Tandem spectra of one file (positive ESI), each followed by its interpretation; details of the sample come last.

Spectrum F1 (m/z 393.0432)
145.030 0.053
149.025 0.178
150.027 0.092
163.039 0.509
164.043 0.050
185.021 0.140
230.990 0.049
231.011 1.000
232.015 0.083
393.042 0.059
[M+Na]+ of C15H14O11; best candidate, uncertain: 2-O-Caffeoylhydroxycitric acid, O=C(O)CC(O)(C(=O)O)C(OC(=O)C=Cc1ccc(O)c(O)c1)C(=O)O. Confidence 0.59. Retention time: 88 s.
Ranked candidates for C15H14O11 [M+Na]+: 2-O-Caffeoylhydroxycitric acid, O=C(O)CC(O)(C(=O)O)C(OC(=O)C=Cc1ccc(O)c(O)c1)C(=O)O, p=0.59; none of these, p=0.41
Peak formulas, by exact mass: 393.042: C15H14NaO11+ (precursor); 231.011: C6H8NaO8+; 185.021: C9H6NaO3+; 163.039: C9H7O3+

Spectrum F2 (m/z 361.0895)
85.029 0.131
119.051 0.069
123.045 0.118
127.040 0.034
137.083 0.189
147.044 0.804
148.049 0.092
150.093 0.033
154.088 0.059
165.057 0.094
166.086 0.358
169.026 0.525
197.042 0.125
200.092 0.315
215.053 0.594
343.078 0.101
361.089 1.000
[M+Na]+ of C16H18O8; a weak lead is 4-P-Coumaroylquinic acid, O=C(C=Cc1ccc(O)cc1)OC1C(O)CC(O)(C(=O)O)CC1O or something close to it. Confidence 0.62. Retention time: 89 s.
Peak formulas, by exact mass: 361.089: C16H18NaO8+ (precursor); 215.053: C7H12NaO6+; 197.042: C7H10NaO5+; 169.026: C9H6NaO2+; 147.044: C9H7O2+; 127.040: C6H7O3+; 123.045: C7H7O2+; 85.029: C4H5O2+

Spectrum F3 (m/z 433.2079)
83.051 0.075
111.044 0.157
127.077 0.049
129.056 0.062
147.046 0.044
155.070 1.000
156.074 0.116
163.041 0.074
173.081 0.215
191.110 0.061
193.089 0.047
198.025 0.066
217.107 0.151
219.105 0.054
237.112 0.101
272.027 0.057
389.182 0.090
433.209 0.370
[2M+H]+ of C10H16O5; best candidate, uncertain: Lactone G (AA-DEG), O=C1CCCCC(=O)OCCOCCO1. Another ion of the same compound would help confirm this. Confidence 0.53. Retention time: 89 s.
Peak formulas, by exact mass: 433.209: C20H33O10+ (precursor); 389.182: C18H29O9+ (loss of C2H4O); 237.112: C13H17O4+; 217.107: C10H17O5+; 173.081: C8H13O4+; 155.070: C8H11O3+; 111.044: C6H7O2+

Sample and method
Sample origin: Zea mays
Mass spectrometer: Q-Exactive
Study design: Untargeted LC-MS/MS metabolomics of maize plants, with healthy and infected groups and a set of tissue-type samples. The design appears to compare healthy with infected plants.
Method: Q-Exactive LC-MS/MS
Health: healthy
Data set: 3D-Maize I
Keywords: Maize, Metabolomics, LC-MS/MS
MassIVE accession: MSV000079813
